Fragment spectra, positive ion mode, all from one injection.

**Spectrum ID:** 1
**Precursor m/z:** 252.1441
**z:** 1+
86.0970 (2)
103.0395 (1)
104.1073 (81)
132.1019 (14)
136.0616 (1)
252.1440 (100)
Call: Ion C10H22NO6+, likely [M]+ of C10H22NO6; structure open. RT 9.9 min.
Chance of each structure for C10H22NO6 [M]+: 0.20 C[N+](C)(C)CCOC(=O)C(O)C(O)C(O)CO (in silico) | 0.80 other
Peak assignments: 104.1073 = C5H14NO+ | 132.1019 = C6H14NO2+ | 252.1440 = C10H22NO6+ precursor

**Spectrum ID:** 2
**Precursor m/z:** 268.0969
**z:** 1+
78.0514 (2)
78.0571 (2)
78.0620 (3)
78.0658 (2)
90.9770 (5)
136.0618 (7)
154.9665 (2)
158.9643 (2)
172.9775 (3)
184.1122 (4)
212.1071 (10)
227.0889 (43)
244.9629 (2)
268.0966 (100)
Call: Ion formula C16H14NO3+; adduct and structure open. RT 10.0 min.

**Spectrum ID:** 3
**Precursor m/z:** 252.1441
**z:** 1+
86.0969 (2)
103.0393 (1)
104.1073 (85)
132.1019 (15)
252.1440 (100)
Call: Ion C10H22NO6+, likely [M]+ of C10H22NO6; structure open. RT 10.0 min.
Chance of each structure for C10H22NO6 [M]+: 0.20 C[N+](C)(C)CCOC(=O)C(O)C(O)C(O)CO (in silico) | 0.80 other
Peak assignments: 104.1073 = C5H14NO+ | 132.1019 = C6H14NO2+ | 252.1440 = C10H22NO6+ precursor

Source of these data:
Mass spectrometer: Q Exactive
Sample metadata: run type: pooled QC
Title: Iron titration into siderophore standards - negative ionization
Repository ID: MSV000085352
